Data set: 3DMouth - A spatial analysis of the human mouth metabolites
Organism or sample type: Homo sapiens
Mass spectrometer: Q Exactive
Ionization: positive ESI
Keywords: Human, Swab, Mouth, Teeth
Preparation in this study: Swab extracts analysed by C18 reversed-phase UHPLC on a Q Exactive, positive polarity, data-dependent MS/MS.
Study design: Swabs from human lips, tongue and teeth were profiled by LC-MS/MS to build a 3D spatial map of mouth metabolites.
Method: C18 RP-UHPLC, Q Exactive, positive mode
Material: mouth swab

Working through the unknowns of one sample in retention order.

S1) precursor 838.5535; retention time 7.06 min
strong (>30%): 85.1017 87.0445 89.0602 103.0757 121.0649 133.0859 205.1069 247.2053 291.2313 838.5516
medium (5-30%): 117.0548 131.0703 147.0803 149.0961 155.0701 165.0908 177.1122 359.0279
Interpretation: By mass alone: 149.0961 C10H13O+, 131.0703 C6H11O3+, 121.0649 C8H9O+, 117.0548 C5H9O3+, 103.0757 C5H11O2+, 89.0602 C4H9O2+, 87.0445 C4H7O2+, 85.1017 C6H13+. Often a marker: 89.0602 (polyethylene glycol unit); isomers are possible.

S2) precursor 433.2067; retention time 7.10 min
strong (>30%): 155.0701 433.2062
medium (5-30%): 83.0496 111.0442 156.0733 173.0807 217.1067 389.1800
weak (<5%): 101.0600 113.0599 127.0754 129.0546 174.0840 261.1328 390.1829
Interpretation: [M+H]+ of C20H32O10; best candidate, uncertain: 1,4,7,14,17,20-hexaoxacyclohexacosane-8,13,21,26-tetrone, O=C1CCCCC(=O)OCCOCCOC(=O)CCCCC(=O)OCCOCCO1. Class: Carboxylic acids and derivatives. (p = 0.67).
Annotated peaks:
  83.0496 = C5H7O+
  111.0442 = C6H7O2+
  127.0754 = C7H11O2+
  173.0807 = C8H13O4+
  217.1067 = C10H17O5+
  389.1800 = C18H29O9+
  433.2062 = precursor
Structure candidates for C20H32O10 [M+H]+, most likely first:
  1,4,7,14,17,20-hexaoxacyclohexacosane-8,13,21,26-tetrone, O=C1CCCCC(=O)OCCOCCOC(=O)CCCCC(=O)OCCOCCO1 (0.67)
  not listed (0.33)

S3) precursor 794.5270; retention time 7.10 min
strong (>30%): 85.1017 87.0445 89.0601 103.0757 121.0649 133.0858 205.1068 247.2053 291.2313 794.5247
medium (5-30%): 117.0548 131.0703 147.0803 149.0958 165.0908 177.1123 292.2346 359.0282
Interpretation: Tentative composition C40H76NO14+. (p = 0.59).
Annotated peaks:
  85.1017 = C6H13+
  87.0445 = C4H7O2+
  89.0601 = C4H9O2+
  103.0757 = C5H11O2+
  117.0548 = C5H9O3+
  121.0649 = C8H9O+
  131.0703 = C6H11O3+
  147.0803 = C10H11O+
  149.0958 = C10H13O+
  165.0908 = C10H13O2+
  177.1123 = C8H17O4+
  205.1068 = C9H17O5+
  247.2053 = C17H27O+
  291.2313 = C19H31O2+
  794.5247 = precursor
Structure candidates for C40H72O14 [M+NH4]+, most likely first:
  CCCCCCCCCc1ccc(OCCOCCOCCOCCOCCOCCOCCOCCOCCOCCOCCOCCC(=O)O)cc1 (0.13)
  not listed (0.87)

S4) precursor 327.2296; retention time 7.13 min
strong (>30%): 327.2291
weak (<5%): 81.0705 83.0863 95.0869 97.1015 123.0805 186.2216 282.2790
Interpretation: Tentative composition C20H32NaO2+. A better scan would help confirm this.

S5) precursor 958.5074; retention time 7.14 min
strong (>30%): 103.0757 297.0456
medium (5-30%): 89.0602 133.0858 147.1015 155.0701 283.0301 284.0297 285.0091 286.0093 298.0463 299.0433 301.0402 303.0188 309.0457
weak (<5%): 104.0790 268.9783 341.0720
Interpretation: By mass alone: 103.0757 C5H11O2+, 89.0602 C4H9O2+.

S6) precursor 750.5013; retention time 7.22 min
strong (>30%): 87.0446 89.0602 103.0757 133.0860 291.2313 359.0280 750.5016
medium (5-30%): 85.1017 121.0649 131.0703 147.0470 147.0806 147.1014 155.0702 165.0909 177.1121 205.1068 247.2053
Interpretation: Likely formula C38H68O13 ([M+NH4]+, ion C38H72NO13+). (p = 0.72).
Annotated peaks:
  85.1017 = C6H13+
  87.0446 = C4H7O2+
  89.0602 = C4H9O2+
  103.0757 = C5H11O2+
  121.0649 = C8H9O+
  131.0703 = C6H11O3+
  147.0806 = C10H11O+
  147.1014 = C7H15O3+
  165.0909 = C10H13O2+
  177.1121 = C8H17O4+
  205.1068 = C9H17O5+
  247.2053 = C17H27O+
  291.2313 = C19H31O2+
  750.5016 = precursor
Structure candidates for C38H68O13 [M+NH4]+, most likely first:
  CCCCCCCCCc1ccc(OCCOCCOCCOCCOCCOCCOCCOCCOCCOCCOCCC(=O)O)cc1 (0.24)
  CCCCCCCCCc1ccc(OCCOCCOCCOCCOCCOCCOCCOCCOCCOCCOCC(=O)OC)cc1 (0.04)
  not listed (0.72)

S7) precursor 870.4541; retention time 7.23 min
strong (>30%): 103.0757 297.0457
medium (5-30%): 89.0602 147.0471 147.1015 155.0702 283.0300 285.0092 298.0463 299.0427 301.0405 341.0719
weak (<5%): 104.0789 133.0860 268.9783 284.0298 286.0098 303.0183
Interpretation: By mass alone: 103.0757 C5H11O2+, 89.0602 C4H9O2+.

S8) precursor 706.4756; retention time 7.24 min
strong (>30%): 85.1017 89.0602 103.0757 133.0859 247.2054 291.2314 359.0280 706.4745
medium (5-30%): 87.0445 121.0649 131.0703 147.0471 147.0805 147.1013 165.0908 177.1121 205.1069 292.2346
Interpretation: [M+NH4]+ of C36H64O12; a weak lead is CCCCCCCCCc1ccc(OCCOCCOCCOCCOCCOCCOCCOCCOCCOCCC(=O)O)cc1 or something close to it. (p = 0.51).
Annotated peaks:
  85.1017 = C6H13+
  87.0445 = C4H7O2+
  89.0602 = C4H9O2+
  103.0757 = C5H11O2+
  121.0649 = C8H9O+
  131.0703 = C6H11O3+
  147.0805 = C10H11O+
  147.1013 = C7H15O3+
  165.0908 = C10H13O2+
  177.1121 = C8H17O4+
  205.1069 = C9H17O5+
  247.2054 = C17H27O+
  291.2314 = C19H31O2+
  706.4745 = precursor
Structure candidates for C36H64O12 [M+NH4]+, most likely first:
  CCCCCCCCCc1ccc(OCCOCCOCCOCCOCCOCCOCCOCCOCCOCCC(=O)O)cc1 (0.11)
  CCCCCCCCCc1ccc(OCCOCCOCCOCCOCCOCCOCCOCCOCCOCC(=O)OC)cc1 (0.05)
  not listed (0.84)

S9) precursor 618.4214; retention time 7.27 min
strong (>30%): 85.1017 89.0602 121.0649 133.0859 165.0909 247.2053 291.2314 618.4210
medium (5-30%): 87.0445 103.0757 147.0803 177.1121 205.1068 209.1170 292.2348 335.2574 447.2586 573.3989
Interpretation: Likely formula C32H56O10 ([M+NH4]+, ion C32H60NO10+). (p = 0.76).
Annotated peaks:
  85.1017 = C6H13+
  87.0445 = C4H7O2+
  89.0602 = C4H9O2+
  103.0757 = C5H11O2+
  121.0649 = C8H9O+
  147.0803 = C10H11O+
  165.0909 = C10H13O2+
  177.1121 = C8H17O4+
  205.1068 = C9H17O5+
  209.1170 = C12H17O3+
  247.2053 = C17H27O+
  291.2314 = C19H31O2+
  335.2574 = C21H35O3+
  447.2586 = C22H39O9+
  573.3989 = C31H57O9+
  618.4210 = precursor

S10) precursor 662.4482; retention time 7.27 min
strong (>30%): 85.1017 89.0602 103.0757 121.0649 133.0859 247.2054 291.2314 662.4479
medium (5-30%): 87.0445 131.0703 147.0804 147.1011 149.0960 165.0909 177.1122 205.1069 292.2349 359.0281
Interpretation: Tentative composition C34H64NO11+. (p = 0.85).
Annotated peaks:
  85.1017 = C6H13+
  87.0445 = C4H7O2+
  89.0602 = C4H9O2+
  103.0757 = C5H11O2+
  121.0649 = C8H9O+
  131.0703 = C6H11O3+
  147.0804 = C10H11O+
  147.1011 = C7H15O3+
  149.0960 = C10H13O+
  165.0909 = C10H13O2+
  177.1122 = C8H17O4+
  205.1069 = C9H17O5+
  247.2054 = C17H27O+
  291.2314 = C19H31O2+
  662.4479 = precursor

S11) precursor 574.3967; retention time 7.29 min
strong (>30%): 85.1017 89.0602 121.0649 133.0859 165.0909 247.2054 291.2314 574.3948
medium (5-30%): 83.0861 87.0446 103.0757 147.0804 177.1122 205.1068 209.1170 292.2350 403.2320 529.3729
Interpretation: [M+NH4]+ of C30H52O9; a weak lead is CCCCCCCCCc1ccc(OCCOCCOCCOCCOCCOCCOCCC(=O)O)cc1 or something close to it. (p = 0.51).
Annotated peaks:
  83.0861 = C6H11+
  85.1017 = C6H13+
  87.0446 = C4H7O2+
  89.0602 = C4H9O2+
  103.0757 = C5H11O2+
  121.0649 = C8H9O+
  147.0804 = C10H11O+
  165.0909 = C10H13O2+
  177.1122 = C8H17O4+
  205.1068 = C9H17O5+
  209.1170 = C12H17O3+
  247.2054 = C17H27O+
  291.2314 = C19H31O2+
  403.2320 = C20H35O8+
  529.3729 = C29H53O8+
  574.3948 = precursor
Structure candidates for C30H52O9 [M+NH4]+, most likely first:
  CCCCCCCCCc1ccc(OCCOCCOCCOCCOCCOCCOCCC(=O)O)cc1 (0.29)
  CCCCCCCCCc1ccc(OCCOCCOCCOCCOCCOCCOCCOC=O)cc1 (in silico) (0.04)
  not listed (0.67)

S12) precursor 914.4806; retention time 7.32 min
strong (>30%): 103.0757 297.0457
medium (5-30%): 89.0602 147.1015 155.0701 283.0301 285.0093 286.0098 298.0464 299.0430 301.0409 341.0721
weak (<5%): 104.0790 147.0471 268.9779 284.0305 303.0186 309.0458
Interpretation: By mass alone: 103.0757 C5H11O2+, 89.0602 C4H9O2+.

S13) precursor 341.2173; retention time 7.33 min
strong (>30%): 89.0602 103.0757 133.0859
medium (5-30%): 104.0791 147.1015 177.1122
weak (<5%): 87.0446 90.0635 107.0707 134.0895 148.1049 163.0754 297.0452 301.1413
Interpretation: [M+H]+ of C15H32O8; a weak lead is COCCOCCOCCOCCOCCOCCOCCO or something close to it. Class: Organooxygen compounds. (p = 0.52).
Annotated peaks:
  89.0602 = C4H9O2+
  103.0757 = C5H11O2+
  147.1015 = C7H15O3+
  177.1122 = C8H17O4+
Structure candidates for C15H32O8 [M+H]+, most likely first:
  COCCOCCOCCOCCOCCOCCOCCO (0.41)
  not listed (0.59)

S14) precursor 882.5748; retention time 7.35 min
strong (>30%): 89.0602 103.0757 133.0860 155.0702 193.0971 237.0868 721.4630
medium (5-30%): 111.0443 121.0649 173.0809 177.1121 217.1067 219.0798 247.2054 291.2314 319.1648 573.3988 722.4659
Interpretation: Tentative composition C44H84NO16+. (p = 0.52).
Annotated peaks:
  89.0602 = C4H9O2+
  103.0757 = C5H11O2+
  111.0443 = C6H7O2+
  121.0649 = C8H9O+
  173.0809 = C8H13O4+
  177.1121 = C8H17O4+
  217.1067 = C10H17O5+
  247.2054 = C17H27O+
  291.2314 = C19H31O2+
  573.3988 = C31H57O9+
  721.4630 = C36H67NO13+•

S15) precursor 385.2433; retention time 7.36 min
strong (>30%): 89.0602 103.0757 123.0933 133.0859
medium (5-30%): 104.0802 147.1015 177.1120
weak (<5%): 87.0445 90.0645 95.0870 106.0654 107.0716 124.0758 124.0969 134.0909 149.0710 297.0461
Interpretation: [M+H]+ of C17H36O9; a weak lead is COCCOCCOCCOCCOCCOCCOCCOCCO or something close to it. Class: Organooxygen compounds. (p = 0.51).
Annotated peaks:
  87.0445 = C4H7O2+
  89.0602 = C4H9O2+
  103.0757 = C5H11O2+
  147.1015 = C7H15O3+
  177.1120 = C8H17O4+
Structure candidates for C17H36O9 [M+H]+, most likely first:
  COCCOCCOCCOCCOCCOCCOCCOCCO (0.39)
  not listed (0.61)
